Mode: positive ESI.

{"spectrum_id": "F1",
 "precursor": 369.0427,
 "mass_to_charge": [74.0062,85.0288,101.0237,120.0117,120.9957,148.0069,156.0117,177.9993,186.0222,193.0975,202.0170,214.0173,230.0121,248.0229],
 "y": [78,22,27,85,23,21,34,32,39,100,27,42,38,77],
 "ann": ["C2H4NS+","C4H5O2+","C4H5O3+","C3H6NO2S+","C3H5O3S+","C4H6NO3S+","C6H6NO2S+","","C7H8NO3S+","C10H13N2O2+","C7H8NO4S+","C8H8NO4S+","C8H8NO5S+","C8H10NO6S+"]}
Call: Ion C11H17N2O8S2+, likely [M+H]+ of C11H16N2O8S2; structure open. Class: Carboxylic acids and derivatives. Energy setting: 40.

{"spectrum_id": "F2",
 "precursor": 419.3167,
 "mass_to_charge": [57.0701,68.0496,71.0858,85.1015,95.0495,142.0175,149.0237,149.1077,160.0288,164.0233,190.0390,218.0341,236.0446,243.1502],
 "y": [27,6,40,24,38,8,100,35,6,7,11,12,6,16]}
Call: Ranked ion formulas (unconfirmed): C26H43O4+ (43% of fragment height). Under C26H43O4+: fragment formulas: 149.0237 C8H5O3+, 95.0495 C6H7O+, 85.1015 C6H13+, 71.0858 C5H11+, 57.0701 C4H9+. Energy setting: 40.

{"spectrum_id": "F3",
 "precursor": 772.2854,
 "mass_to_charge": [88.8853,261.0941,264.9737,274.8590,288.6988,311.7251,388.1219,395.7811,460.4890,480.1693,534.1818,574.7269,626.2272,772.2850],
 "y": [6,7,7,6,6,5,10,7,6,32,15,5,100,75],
 "ann": ["","C9H18NaO7+","","","","","C14H23NNaO10+","","","C17H31NNaO13+","","","C23H41NNaO17+","C29H51NNaO21+ precursor"]}
Call: Tentative composition C29H51NNaO21+. Energy setting: 25.

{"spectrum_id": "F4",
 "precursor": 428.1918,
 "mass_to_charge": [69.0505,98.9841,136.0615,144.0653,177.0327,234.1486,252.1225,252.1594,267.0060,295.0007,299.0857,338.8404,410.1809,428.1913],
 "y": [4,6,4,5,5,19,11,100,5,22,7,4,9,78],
 "ann": ["","","C4H10NO4+","C6H10NO3+","","C14H20NO2+","C13H18NO4+","C14H22NO3+","","","","","C20H28NO8+ (loss of H2O)","C20H30NO9+ precursor"]}
Call: Tentative composition C20H30NO9+. Class: Organooxygen compounds. Energy setting: 30.

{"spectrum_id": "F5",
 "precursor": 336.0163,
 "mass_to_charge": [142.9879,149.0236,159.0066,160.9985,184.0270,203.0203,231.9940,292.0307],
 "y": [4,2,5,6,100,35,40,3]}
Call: Unassigned. Energy setting: 20.

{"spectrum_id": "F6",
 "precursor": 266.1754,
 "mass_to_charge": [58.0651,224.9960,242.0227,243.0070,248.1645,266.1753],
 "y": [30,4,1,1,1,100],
 "ann": ["C3H8N+","","","","","C15H24NO3+ precursor"]}
Call: Ion C15H24NO3+, likely [M+H]+ of C15H23NO3; structure open. Energy setting: 10.
Possible structures for C15H23NO3 [M+H]+ (probability): 3-[(dimethylamino)methyl]-4-(3-methoxyphenyl)oxan-4-ol, COc1cccc(C2(O)CCOCC2CN(C)C)c1, p=0.11 | CN(C)CC1CCC(O)CC1(O)c1cccc(O)c1 (in silico), p=0.04 | not listed, p=0.85

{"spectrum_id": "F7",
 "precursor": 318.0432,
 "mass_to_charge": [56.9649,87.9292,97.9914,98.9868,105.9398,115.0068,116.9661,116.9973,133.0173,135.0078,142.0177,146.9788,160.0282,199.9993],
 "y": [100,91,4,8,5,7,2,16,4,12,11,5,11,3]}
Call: Probably not a sample metabolite as such: calcium adduct ion, CaC9H16N3O5S+. Energy setting: 80.

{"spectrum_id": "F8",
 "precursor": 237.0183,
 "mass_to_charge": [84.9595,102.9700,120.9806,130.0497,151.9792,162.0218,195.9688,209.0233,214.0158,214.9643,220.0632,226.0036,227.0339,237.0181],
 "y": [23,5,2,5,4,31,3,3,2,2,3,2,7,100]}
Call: Probably not a sample metabolite as such: calcium adduct ion, CaC9H8N3ONa+. Energy setting: 10.

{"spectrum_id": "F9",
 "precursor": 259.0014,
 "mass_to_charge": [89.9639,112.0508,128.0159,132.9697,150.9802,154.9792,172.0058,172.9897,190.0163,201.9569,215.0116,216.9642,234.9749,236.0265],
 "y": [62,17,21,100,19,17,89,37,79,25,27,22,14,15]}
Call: Probably not a sample metabolite as such: iron adduct ion, FeC7H11N2O5+. Energy setting: 30.

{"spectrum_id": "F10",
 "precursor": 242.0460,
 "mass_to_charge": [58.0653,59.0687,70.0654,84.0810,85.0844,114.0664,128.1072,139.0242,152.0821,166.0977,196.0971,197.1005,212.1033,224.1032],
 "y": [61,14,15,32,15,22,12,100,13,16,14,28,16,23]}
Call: Low-mass fragments fit 114.0664 C4H8N3O+, 58.0653 C3H8N+. Energy setting: 40.

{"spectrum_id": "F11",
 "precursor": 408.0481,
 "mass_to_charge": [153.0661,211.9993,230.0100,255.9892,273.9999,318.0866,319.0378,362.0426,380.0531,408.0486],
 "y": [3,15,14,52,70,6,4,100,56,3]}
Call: Neutral losses: CO to 380.0531, CH2O2 to 362.0426. Energy setting: 20.

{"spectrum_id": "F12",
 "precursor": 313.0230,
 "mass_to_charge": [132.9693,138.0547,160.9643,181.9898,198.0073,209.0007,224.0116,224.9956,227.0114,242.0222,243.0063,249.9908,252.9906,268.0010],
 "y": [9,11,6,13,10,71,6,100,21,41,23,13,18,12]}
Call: Neutral losses: CH3NO to 268.0010. Low-mass fragments fit 138.0547 C7H8NO2+. Energy setting: 30.

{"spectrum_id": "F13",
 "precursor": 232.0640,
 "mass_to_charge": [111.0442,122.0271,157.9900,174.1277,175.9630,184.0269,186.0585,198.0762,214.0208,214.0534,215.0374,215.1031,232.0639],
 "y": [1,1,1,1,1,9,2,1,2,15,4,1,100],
 "ann": ["C6H7O2+","C3H8NO2S+","C5H4NO3S+ (loss of C4H10O)","","","","C8H12NO2S+ (loss of CH2O2)","C9H12NO4+ (loss of H2S)","","C9H12NO3S+ (loss of H2O)","C9H11O4S+ (loss of NH3)","","C9H14NO4S+ precursor"]}
Call: Ion C9H14NO4S+, likely [M+H]+ of C9H13NO4S; structure open. Energy setting: 10.

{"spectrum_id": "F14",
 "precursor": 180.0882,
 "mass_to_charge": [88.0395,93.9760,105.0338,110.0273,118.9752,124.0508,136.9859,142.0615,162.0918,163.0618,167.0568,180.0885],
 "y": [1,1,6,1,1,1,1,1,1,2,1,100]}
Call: Ion C7H10N5O+, likely [M+H]+ of C7H9N5O; structure open. Energy setting: 20.

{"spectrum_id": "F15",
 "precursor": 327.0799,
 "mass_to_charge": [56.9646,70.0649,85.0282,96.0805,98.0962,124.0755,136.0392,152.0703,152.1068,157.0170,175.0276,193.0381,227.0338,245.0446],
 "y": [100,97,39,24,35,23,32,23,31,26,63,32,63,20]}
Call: Low-mass fragments fit 136.0392 C7H6NO2+, 124.0755 C7H10NO+, 98.0962 C6H12N+, 96.0805 C6H10N+, 85.0282 C4H5O2+, 70.0649 C4H8N+. Energy setting: 50.

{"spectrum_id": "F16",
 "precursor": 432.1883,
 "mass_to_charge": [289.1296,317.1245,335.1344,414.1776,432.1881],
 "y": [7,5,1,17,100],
 "ann": ["C14H17N4O3+","C15H17N4O4+","","C20H24N5O5+ (loss of H2O)","C20H26N5O6+ precursor"]}
Call: Tentative composition C20H26N5O6+. Energy setting: 15.

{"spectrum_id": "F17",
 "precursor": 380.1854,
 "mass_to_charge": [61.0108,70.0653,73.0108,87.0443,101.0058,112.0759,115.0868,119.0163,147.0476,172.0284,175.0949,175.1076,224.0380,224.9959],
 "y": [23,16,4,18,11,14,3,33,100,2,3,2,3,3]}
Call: Low-mass fragments fit 112.0759 C6H10NO+, 87.0443 C4H7O2+, 70.0653 C4H8N+. Ranked ion formulas (unconfirmed): C15H30N3O6S+ (83% of fragment height). Energy setting: 50.

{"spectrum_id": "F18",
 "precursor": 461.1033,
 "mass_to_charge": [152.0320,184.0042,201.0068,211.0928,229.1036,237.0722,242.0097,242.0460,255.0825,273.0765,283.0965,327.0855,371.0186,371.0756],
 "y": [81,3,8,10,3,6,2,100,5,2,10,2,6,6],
 "ann": ["C5H7NNaO3+","","","","","","","","","","C9H19N2O6S+","","",""]}
Call: Tentative composition C16H26N2NaO8S2+. Class: Carboxylic acids and derivatives. Energy setting: 20.

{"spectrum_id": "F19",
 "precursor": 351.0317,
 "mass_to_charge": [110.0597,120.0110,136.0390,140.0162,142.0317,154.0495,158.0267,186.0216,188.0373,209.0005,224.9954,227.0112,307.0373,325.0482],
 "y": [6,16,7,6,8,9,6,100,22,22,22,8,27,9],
 "ann": ["C6H8NO+","C3H6NO2S+","C7H6NO2+","C6H6NOS+","C6H8NOS+","C7H8NO3+","C6H8NO2S+","C7H8NO3S+","C7H10NO3S+","","","","",""]}
Call: Ion C11H15N2O7S2+, likely [M+H]+ of C11H14N2O7S2; structure open. Class: Carboxylic acids and derivatives. Energy setting: 30.

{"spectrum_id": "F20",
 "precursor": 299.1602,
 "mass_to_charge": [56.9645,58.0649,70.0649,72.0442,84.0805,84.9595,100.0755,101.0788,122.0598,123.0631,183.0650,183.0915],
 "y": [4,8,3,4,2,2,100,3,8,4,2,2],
 "ann": ["","C3H8N+","","","","","C5H10NO+","","C7H8NO+","","",""]}
Call: Tentative composition C14H23N2O5+. Energy setting: 50.

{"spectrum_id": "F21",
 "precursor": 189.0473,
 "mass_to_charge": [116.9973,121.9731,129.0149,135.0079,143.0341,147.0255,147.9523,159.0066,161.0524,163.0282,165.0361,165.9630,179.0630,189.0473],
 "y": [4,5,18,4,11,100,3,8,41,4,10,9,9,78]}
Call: Neutral losses: CO to 161.0524. Energy setting: 10.

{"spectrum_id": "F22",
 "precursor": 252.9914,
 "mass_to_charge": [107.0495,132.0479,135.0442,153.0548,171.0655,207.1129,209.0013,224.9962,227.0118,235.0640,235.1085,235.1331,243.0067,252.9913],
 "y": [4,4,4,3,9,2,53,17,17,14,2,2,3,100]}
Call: Neutral losses: CO to 224.9962, CO2 to 209.0013. Energy setting: 10.

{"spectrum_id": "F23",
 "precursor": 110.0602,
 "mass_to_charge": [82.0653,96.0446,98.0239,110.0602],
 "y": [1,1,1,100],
 "ann": ["C5H8N+ (loss of CO)","C5H6NO+ (loss of CH2)","","C6H8NO+ precursor"]}
Call: Ion C6H8NO+, likely [M+H]+ of C6H7NO; structure open. Energy setting: 10.
Possible structures for C6H7NO [M+H]+ (probability): 1-Methyl-2-pyridone, Cn1ccccc1=O, p=0.26 | Cn1cccc1C=O, p=0.21 | 3-Hydroxy-2-methylpyridine, Cc1ncccc1O, p=0.07 | not listed, p=0.46

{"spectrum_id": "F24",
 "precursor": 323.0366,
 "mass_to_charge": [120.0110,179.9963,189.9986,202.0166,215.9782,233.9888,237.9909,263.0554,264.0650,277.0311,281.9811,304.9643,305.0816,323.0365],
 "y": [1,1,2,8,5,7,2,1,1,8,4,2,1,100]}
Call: Neutral losses: CH2O2 to 277.0311. Ranked ion formulas (unconfirmed): C10H15N2O6S2+ (44% of fragment height). Energy setting: 10.

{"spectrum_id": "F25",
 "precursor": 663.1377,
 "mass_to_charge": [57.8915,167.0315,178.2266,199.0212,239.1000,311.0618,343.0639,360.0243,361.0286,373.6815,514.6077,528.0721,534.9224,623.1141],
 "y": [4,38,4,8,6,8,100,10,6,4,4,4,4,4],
 "ann": ["","C6H8NaO4+","","C6H8NaO6+","","C10H15O11+","C12H16NaO10+","","","","","","",""]}
Call: Tentative composition C24H32NaO20+. Energy setting: 25.

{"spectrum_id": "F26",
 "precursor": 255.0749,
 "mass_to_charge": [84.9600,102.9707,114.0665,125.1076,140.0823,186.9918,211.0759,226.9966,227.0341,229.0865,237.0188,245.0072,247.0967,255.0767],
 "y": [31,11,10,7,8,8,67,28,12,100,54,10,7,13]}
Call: Low-mass fragments fit 140.0823 C6H10N3O+, 114.0665 C4H8N3O+. Energy setting: 20.

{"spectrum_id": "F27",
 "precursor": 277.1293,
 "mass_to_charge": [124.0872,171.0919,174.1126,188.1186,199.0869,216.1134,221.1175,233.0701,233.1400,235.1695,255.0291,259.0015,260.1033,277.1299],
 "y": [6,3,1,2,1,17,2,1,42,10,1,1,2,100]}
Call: Neutral losses: CO2 to 233.1400. Ranked ion formulas (unconfirmed): C13H17N4O3+ (78% of fragment height). The first would be C13H16N4O3 as [M+H]+. Under C13H17N4O3+: fragment formulas: 260.1033 C13H14N3O3+, 233.1400 C12H17N4O+, 216.1134 C12H14N3O+, 188.1186 C11H14N3+, 171.0919 C11H11N2+, 124.0872 C6H10N3+. Energy setting: 20.

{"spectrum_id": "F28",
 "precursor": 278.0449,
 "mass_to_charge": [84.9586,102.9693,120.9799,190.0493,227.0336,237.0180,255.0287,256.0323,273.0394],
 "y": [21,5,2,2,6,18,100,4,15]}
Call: Probably not a sample metabolite as such: calcium adduct ion, CaC10H12N3O4+. Energy setting: 20.

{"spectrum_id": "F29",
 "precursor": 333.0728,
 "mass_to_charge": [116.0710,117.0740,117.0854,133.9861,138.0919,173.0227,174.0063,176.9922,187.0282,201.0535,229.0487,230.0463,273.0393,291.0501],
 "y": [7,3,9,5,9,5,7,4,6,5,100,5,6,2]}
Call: Low-mass fragments fit 116.0710 C5H10NO2+. Energy setting: 20.

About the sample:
Study organism: Homo sapiens
Study: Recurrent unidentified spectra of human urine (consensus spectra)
